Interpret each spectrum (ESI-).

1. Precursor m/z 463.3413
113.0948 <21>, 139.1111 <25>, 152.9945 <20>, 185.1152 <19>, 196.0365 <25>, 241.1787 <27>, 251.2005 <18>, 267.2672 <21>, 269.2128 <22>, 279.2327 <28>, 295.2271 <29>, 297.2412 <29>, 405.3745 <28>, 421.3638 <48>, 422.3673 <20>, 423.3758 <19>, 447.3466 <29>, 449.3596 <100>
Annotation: No confident formula. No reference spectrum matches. Eluted at 9.9 min. Collision energy 34.6.

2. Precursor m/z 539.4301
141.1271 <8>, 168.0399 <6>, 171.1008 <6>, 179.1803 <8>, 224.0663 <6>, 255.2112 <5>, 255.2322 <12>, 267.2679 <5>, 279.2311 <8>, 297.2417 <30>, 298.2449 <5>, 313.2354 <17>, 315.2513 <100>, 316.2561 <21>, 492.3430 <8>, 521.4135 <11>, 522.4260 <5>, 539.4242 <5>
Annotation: Ion C32H59O6-, likely [M-H]- of C32H60O6; structure open. Likely class: Fatty Acyls. This scan alone may not settle the call. (p = 0.85). Eluted at 9.9 min. Collision energy 41.
Fragment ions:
  539.4242 C32H59O6- precursor
  315.2513 C18H35O4-
  313.2354 C18H33O4-
  297.2417 C18H33O3-
  279.2311 C18H31O2-
  267.2679 C18H35O-
  255.2322 C16H31O2-
  255.2112 C19H27-
  171.1008 C9H15O3-
  141.1271 C9H17O-

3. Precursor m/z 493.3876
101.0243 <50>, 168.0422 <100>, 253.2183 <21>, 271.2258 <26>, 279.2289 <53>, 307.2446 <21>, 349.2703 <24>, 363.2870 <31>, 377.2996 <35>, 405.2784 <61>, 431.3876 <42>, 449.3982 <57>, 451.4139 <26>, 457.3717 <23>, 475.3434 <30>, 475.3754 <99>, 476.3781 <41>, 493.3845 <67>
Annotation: Ion formula probably C30H53O5-. Eluted at 10.0 min. Collision energy 37.

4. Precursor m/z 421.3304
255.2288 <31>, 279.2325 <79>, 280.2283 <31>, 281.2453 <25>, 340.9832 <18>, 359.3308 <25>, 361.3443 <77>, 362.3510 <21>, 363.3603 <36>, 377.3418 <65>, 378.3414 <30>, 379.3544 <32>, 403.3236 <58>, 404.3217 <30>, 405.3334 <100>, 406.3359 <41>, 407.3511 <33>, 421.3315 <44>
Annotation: Ion formula probably C26H45O4-. Some main peaks are unassigned, so the spectrum may be mixed. Eluted at 10.0 min. Collision energy 31.

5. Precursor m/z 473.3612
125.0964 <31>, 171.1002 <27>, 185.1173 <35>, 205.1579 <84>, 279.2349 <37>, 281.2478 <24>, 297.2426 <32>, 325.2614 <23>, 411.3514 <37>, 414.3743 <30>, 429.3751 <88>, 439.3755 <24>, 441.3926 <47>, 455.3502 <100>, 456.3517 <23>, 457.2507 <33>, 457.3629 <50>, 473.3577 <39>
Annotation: Ion formula probably C30H49O4-. Eluted at 10.0 min. Collision energy 35.4.

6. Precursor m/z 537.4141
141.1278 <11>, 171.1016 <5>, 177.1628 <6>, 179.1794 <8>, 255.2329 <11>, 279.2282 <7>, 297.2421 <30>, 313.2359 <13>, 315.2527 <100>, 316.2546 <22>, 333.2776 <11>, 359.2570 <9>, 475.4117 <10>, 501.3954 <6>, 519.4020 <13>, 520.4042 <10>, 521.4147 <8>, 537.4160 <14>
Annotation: Ion formula probably C32H57O6-. (p = 0.83). Eluted at 10.0 min. Collision energy 41.
Fragment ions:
  537.4160 C32H57O6- precursor
  519.4020 C32H55O5- loss of H2O
  475.4117 C31H55O3- loss of CH2O3
  333.2776 C22H37O2-
  315.2527 C18H35O4-
  313.2359 C18H33O4-
  297.2421 C18H33O3-
  179.1794 C13H23-
  177.1628 C13H21-
  171.1016 C9H15O3-
  141.1278 C9H17O-

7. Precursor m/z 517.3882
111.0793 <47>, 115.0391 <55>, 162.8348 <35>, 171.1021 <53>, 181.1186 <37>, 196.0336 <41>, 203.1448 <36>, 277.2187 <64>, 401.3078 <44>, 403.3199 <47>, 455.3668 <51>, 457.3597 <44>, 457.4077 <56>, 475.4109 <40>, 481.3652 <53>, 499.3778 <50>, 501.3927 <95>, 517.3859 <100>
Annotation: Ion formula probably C32H53O5-. This scan alone may not settle the call. Eluted at 10.0 min. Collision energy 39.

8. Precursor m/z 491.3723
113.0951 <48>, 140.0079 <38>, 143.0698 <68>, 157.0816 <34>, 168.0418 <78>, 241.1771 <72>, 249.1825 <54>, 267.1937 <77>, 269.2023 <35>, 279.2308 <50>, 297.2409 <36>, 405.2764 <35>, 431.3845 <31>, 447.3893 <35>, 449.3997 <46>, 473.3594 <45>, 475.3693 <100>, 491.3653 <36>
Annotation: Ion formula probably C30H51O5-. This scan alone may not settle the call. Some main peaks are unassigned, so the spectrum may be mixed. Eluted at 10.0 min. Collision energy 37.

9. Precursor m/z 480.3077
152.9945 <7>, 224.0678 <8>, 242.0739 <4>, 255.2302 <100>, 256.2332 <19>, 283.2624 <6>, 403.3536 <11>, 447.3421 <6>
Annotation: Ion C23H47NO7P-, likely [M-H]- of C23H48NO7P; structure open. Likely class: Glycerophospholipids. This scan alone may not settle the call. (p = 0.78). Eluted at 10.1 min. Collision energy 36.
Chance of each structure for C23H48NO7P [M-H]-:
  CCCCCCCCCCCCCCCC(=O)OCC(O)COP(=O)(O)OCCN(C)C (0.18)
  CCCCCCCCCCCCCCCC(=O)OC(COCC)COP(=O)(O)OCCN (0.04)
  not listed (0.78)
Fragment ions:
  283.2624 C18H35O2-
  255.2302 C16H31O2-
  224.0678 C7H15NO5P-
  152.9945 C3H6O5P-

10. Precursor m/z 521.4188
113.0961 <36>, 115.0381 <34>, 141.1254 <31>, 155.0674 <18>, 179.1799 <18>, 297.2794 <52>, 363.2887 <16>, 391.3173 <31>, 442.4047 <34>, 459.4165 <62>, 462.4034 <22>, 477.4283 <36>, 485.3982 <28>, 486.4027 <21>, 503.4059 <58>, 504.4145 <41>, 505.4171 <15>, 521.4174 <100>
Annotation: Ion formula probably C32H57O5-. (p = 0.78). Eluted at 10.1 min. Collision energy 39.
Fragment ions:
  521.4174 C32H57O5- precursor
  504.4145 C32H56O4-•
  503.4059 C32H55O4- loss of H2O
  486.4027 C32H54O3-•
  485.3982 C32H53O3- loss of 2 H2O
  477.4283 C31H57O3- loss of CO2
  462.4034 C30H54O3-•
  459.4165 C31H55O2- loss of CH2O3
  391.3173 C25H43O3-
  363.2887 C23H39O3-
  179.1799 C13H23-
  113.0961 C7H13O-

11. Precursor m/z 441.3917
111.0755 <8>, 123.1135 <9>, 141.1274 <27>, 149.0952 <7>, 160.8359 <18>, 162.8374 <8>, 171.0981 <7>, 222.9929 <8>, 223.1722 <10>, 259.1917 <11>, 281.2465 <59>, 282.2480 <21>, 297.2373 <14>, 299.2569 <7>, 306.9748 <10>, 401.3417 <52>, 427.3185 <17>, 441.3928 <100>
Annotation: Ion formula probably C27H53O4-. Eluted at 10.1 min. Collision energy 33.

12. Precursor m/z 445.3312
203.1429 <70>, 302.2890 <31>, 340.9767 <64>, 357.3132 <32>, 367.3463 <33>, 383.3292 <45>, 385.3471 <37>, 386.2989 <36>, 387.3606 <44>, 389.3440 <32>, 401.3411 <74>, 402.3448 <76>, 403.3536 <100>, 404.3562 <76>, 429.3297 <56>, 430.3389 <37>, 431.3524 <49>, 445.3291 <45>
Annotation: Mass differences fit CO2 to 401.3411. No confident formula. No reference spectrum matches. Eluted at 10.1 min. Collision energy 33.

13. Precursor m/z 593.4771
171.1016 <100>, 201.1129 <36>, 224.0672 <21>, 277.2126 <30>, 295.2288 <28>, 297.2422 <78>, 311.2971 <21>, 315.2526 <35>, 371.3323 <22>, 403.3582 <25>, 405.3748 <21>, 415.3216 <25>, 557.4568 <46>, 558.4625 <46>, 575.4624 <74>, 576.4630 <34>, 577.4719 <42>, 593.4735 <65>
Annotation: Ion formula probably C36H65O6-. This scan alone may not settle the call. Eluted at 10.1 min. Collision energy 45.

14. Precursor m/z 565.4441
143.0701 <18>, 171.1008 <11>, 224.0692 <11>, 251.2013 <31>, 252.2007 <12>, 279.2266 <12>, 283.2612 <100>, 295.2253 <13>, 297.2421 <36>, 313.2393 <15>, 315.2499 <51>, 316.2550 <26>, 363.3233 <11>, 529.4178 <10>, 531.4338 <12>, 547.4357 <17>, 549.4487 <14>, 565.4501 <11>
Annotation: Ion formula probably C34H61O6-. (p = 0.81). Eluted at 10.1 min. Collision energy 43.
Fragment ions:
  363.3233 C24H43O2-
  315.2499 C18H35O4-
  297.2421 C18H33O3-
  295.2253 C18H31O3-
  283.2612 C18H35O2-
  171.1008 C9H15O3-
  143.0701 C7H11O3-

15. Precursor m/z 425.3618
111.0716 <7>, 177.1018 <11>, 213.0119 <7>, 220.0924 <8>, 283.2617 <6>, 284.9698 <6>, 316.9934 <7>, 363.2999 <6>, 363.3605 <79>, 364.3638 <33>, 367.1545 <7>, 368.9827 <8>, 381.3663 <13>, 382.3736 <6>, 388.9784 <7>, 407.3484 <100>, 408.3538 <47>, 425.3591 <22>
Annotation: Ion C26H49O4-, likely [M-H]- of C26H50O4; structure open. Likely class: Fatty Acyls. (p = 0.84). Eluted at 10.1 min. Collision energy 32.
Chance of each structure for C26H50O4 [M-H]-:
  Hexacosanedioate, O=C(O)CCCCCCCCCCCCCCCCCCCCCCCCC(=O)O (0.15)
  not listed (0.85)
Fragment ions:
  425.3591 C26H49O4- precursor
  407.3484 C26H47O3- loss of H2O
  363.3605 C25H47O- loss of CH2O3
  283.2617 C18H35O2-

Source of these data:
Sample origin: Homo sapiens
Mass spectrometer: Agilent 6550 QTOF
Method: RPLC negative mode
Material: follicular fluid
Sample: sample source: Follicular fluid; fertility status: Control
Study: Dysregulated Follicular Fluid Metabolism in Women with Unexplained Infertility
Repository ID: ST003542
